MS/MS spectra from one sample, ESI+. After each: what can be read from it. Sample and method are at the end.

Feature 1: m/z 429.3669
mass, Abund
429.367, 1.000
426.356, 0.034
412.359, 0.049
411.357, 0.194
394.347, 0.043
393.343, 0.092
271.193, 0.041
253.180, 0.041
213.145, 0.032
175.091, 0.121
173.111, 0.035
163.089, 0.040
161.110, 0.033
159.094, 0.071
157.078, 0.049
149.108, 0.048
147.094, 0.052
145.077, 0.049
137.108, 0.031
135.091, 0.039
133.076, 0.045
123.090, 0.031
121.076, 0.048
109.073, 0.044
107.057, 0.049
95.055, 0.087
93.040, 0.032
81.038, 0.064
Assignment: Fragments with one fitting formula: 149.108 C9H13N2+, 137.108 C8H13N2+, 135.091 C8H11N2+, 133.076 C8H9N2+, 121.076 C7H9N2+. No confident formula. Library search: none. Retention time: 364 s.

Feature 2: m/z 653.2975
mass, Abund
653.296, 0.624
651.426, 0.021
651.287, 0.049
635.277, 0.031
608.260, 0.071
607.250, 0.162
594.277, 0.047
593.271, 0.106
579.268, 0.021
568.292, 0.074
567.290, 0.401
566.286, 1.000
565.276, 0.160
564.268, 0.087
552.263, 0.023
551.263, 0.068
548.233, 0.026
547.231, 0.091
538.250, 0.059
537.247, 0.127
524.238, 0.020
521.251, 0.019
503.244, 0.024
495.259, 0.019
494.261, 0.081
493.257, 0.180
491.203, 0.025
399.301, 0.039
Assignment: Ion formula probably C37H41N4O7+. Retention time: 297 s.

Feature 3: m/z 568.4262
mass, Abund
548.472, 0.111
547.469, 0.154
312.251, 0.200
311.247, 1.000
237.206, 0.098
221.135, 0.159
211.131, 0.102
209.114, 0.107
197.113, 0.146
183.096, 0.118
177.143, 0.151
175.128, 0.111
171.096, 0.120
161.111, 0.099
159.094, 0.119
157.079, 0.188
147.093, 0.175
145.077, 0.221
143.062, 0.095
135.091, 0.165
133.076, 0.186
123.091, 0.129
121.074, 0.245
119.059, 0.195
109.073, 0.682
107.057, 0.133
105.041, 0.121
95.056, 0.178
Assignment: Fragments with one fitting formula: 145.077 C9H9N2+, 133.076 C8H9N2+. No confident formula. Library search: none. Retention time: 418 s.

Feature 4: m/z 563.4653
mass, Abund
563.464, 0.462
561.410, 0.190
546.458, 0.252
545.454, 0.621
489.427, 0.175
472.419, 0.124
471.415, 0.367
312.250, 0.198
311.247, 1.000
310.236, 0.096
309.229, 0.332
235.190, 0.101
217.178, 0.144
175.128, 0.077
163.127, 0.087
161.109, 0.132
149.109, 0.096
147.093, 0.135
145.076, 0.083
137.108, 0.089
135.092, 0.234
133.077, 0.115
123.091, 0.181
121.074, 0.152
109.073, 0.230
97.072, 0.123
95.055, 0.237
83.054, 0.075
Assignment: Neutral losses: H2O to 545.454. Fragments with one fitting formula: 145.076 C9H9N2+, 137.108 C8H13N2+, 135.092 C8H11N2+. No confident formula. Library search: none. Retention time: 401 s.

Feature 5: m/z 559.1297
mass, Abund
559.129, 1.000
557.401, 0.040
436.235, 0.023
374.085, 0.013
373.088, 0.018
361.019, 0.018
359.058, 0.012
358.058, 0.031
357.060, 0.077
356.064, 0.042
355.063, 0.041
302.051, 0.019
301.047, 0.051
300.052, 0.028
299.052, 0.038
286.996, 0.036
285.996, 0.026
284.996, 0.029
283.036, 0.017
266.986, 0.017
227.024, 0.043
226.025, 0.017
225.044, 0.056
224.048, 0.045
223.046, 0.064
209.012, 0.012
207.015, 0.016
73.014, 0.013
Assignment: Ion formula probably C26H25ClN6NaO3S+. This scan alone may not settle the call. (p = 0.74). Retention time: 295 s.
Peak assignments: 299.052 C20H11OS+; 374.085 C22H16NO3S+; 559.129 precursor
Ranked candidates for C26H25ClN6O3S [M+Na]+: 8% N#CCCN(C1CCCC1)S(=O)(=O)c1ccc(Nc2ncc3c(n2)-c2ccc(Cl)cc2NC(=O)C3)cc1; 3% [C-]#[N+]CCN(C1CCCC1)S(=O)(=O)c1ccc(Nc2ncc3c(n2)-c2ccc(Cl)cc2NC(=O)C3)cc1; 89% something else

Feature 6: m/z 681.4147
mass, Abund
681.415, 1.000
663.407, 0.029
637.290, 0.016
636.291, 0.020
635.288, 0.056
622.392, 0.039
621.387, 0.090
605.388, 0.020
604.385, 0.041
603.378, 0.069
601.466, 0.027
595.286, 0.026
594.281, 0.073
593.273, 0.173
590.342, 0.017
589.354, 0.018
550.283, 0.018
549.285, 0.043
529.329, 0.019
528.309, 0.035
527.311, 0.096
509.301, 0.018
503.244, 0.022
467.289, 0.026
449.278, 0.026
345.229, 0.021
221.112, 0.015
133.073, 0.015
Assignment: Composition C42H58NaO6+; not identified further. This scan alone may not settle the call. Retention time: 271 s.

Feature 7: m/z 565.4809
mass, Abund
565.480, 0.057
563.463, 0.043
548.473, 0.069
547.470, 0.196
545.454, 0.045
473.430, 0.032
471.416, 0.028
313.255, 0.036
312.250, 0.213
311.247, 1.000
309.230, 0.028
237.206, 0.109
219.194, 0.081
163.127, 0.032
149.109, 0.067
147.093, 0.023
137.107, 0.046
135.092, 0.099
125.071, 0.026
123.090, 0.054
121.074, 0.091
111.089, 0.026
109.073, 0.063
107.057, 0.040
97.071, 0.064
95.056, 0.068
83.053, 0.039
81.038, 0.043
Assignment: Neutral losses: H2O to 547.470. Fragments with one fitting formula: 135.092 C8H11N2+. No confident formula. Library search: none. Retention time: 408 s.

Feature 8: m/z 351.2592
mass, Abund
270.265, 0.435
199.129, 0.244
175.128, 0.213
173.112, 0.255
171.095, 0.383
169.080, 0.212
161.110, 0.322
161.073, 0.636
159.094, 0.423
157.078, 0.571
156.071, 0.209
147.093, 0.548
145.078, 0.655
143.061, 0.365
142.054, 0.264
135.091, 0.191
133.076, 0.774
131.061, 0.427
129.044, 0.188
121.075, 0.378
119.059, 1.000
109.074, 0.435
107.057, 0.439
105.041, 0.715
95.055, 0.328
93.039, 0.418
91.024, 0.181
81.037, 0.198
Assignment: Fragments with one fitting formula: 135.091 C8H11N2+, 133.076 C8H9N2+, 131.061 C8H7N2+. No confident formula. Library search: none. Retention time: 357 s.

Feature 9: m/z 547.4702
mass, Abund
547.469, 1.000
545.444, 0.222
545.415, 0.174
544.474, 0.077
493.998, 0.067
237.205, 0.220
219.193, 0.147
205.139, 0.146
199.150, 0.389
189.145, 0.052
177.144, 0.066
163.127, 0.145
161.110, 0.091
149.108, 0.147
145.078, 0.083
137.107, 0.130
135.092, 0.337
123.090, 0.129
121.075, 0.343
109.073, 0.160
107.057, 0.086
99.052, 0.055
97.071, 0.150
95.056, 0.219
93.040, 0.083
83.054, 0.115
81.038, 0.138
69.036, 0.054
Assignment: Fragments with one fitting formula: 137.107 C8H13N2+, 135.092 C8H11N2+. No confident formula. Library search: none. Retention time: 415 s.

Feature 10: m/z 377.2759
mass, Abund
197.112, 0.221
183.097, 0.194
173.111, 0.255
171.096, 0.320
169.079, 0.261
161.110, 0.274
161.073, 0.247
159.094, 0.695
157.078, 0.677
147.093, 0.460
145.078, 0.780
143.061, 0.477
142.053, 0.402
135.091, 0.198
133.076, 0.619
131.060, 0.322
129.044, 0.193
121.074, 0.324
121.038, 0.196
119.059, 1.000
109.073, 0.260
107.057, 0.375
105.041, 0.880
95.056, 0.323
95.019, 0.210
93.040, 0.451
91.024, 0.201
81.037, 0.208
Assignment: Fragments with one fitting formula: 143.061 C9H7N2+, 133.076 C8H9N2+, 131.060 C8H7N2+. No confident formula. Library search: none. Retention time: 364 s.

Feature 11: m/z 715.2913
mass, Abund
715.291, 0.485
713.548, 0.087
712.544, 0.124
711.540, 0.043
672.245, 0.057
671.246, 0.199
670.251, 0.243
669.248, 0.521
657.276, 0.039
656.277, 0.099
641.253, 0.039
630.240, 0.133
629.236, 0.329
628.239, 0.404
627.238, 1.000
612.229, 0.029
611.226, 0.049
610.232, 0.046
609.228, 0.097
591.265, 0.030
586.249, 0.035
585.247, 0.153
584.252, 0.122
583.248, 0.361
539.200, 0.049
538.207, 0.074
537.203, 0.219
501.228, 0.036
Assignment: Neutral losses: C2H6O to 669.248, C5H8O4 to 583.248. No confident formula. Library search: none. Retention time: 414 s.

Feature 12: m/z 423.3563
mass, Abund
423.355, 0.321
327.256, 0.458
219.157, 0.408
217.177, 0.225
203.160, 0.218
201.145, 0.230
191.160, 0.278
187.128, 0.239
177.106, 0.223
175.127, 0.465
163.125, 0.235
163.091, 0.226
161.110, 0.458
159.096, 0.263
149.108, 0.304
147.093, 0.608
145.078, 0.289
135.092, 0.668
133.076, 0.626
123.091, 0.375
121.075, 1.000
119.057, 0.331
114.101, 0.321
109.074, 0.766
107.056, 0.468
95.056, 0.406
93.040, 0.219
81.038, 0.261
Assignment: Fragments with one fitting formula: 135.092 C8H11N2+, 133.076 C8H9N2+. No confident formula. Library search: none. Retention time: 345 s.

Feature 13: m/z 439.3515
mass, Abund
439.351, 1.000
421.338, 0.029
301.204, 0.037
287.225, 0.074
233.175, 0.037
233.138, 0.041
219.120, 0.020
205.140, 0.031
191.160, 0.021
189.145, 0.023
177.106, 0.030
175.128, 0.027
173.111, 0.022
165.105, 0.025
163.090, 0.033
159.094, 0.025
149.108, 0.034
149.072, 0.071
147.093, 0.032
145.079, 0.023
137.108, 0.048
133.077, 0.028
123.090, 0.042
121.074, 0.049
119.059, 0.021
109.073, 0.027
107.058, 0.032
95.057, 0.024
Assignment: Fragments with one fitting formula: 137.108 C8H13N2+. No confident formula. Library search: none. Retention time: 340 s.

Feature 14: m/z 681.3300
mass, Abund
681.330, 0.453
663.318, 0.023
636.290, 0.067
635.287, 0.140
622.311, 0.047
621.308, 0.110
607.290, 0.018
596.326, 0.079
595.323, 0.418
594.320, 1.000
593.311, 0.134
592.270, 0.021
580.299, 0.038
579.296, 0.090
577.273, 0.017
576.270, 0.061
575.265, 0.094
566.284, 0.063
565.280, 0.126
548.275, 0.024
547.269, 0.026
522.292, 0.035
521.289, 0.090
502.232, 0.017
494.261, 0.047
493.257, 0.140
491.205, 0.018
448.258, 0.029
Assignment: Neutral losses: C2H6O to 635.287, C2H4O2 to 621.308. No confident formula. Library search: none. Retention time: 355 s.

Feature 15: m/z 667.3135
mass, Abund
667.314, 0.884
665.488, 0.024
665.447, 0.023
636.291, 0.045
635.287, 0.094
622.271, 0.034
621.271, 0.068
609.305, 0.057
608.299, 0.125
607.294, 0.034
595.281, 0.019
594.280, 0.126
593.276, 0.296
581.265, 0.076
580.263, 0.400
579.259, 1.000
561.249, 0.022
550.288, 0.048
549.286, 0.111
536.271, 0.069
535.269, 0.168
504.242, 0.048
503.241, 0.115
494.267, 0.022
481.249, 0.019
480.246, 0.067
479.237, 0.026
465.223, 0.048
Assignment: [M+H]+ of C38H42N4O7; a weak lead is CCOC(=O)CC(O)=c1c(C)c2[nH]c1=CC1=NC(=CC3=NC(=CC4=NC(=C2)C(C)=C4CCC(=O)OC)C(CCC(=O)OC)=C3C)C(C)=C1C or something close to it. Class: Tetrapyrroles and derivatives. (p = 0.50). Retention time: 358 s.
Peak assignments: 465.223 C35H29O+; 579.259 C34H35N4O5+ (loss of C4H8O2); 593.276 C35H37N4O5+ (loss of C3H6O2); 621.271 C36H37N4O6+ (loss of C2H6O); 635.287 C37H39N4O6+ (loss of CH4O); 667.314 precursor
Ranked candidates for C38H42N4O7 [M+H]+: 21% COC(=O)CCC1=C(C)C2=NC1=CC1=NC(=Cc3[nH]c(c(=C(C)O)c3C)=CC3=NC(=C2)C(CCC(=O)OC)=C3C)C(C)=C1CCC(=O)OC; 10% CCOC(=O)CC(O)=c1c(C)c2[nH]c1=CC1=NC(=CC3=NC(=CC4=NC(=C2)C(C)=C4CCC(=O)OC)C(CCC(=O)OC)=C3C)C(C)=C1C; 4% C=Cc1c2[nH]c(c1C)C=C1N=C(C(=C(O)C(=O)OC)C3=NC(=CC4=NC(=C2)C(C)=C4CC)C(C)=C3C(=O)OC)C(CCC(=O)OCC)C1C; 65% something else

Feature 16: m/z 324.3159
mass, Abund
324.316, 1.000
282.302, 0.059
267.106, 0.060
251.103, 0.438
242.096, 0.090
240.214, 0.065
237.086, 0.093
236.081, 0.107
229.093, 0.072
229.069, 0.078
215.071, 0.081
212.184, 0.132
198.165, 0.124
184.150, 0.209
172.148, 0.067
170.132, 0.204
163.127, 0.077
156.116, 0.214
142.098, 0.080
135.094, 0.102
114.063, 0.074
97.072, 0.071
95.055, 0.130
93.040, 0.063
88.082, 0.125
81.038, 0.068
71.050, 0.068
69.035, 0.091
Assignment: Fragments with one fitting formula: 71.050 C4H7O+. No confident formula. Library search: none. Retention time: 301 s.

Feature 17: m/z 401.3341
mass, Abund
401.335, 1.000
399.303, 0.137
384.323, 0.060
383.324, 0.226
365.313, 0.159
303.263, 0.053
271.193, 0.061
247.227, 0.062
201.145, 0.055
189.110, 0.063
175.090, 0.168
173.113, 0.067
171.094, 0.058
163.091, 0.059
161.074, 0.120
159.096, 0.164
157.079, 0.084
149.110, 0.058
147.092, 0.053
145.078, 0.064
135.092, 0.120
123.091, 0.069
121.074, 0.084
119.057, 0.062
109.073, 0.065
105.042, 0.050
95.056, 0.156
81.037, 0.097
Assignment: Neutral losses: 2 H2O to 365.313. Fragments with one fitting formula: 147.092 C9H11N2+, 135.092 C8H11N2+, 123.091 C7H11N2+. No confident formula. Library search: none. Retention time: 332 s.

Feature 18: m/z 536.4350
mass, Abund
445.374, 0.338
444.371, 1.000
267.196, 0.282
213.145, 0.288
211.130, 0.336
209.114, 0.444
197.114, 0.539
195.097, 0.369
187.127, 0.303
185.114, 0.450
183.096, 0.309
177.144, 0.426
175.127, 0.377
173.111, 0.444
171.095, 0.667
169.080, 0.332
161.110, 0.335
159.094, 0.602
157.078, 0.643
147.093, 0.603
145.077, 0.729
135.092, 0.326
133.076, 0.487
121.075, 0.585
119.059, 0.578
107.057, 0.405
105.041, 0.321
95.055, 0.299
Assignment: Fragments with one fitting formula: 135.092 C8H11N2+, 133.076 C8H9N2+. No confident formula. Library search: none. Retention time: 391 s.

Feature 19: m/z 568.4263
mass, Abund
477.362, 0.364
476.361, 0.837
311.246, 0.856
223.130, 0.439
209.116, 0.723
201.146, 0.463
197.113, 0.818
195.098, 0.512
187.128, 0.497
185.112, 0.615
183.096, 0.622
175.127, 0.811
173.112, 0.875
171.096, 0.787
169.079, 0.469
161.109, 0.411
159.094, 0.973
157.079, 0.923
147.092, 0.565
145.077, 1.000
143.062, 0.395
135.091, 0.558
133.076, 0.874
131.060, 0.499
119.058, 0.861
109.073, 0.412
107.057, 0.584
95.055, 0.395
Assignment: Fragments with one fitting formula: 135.091 C8H11N2+, 133.076 C8H9N2+, 131.060 C8H7N2+. No confident formula. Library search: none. Retention time: 369 s.

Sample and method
Sample origin: Moorena bouillonii
Instrument: impact HD
Latitude and longitude as deposited: 10.55 S, 151.04 E
Setting: Papua New Guinea
Material: cyanobacterial biomass
Shrimp association: shrimp
Extract: dichloromethane-methanol (2:1)
Data set: Moorena bouillonii extracts
Tags: Cyanobacterium, Moorena bouillonii
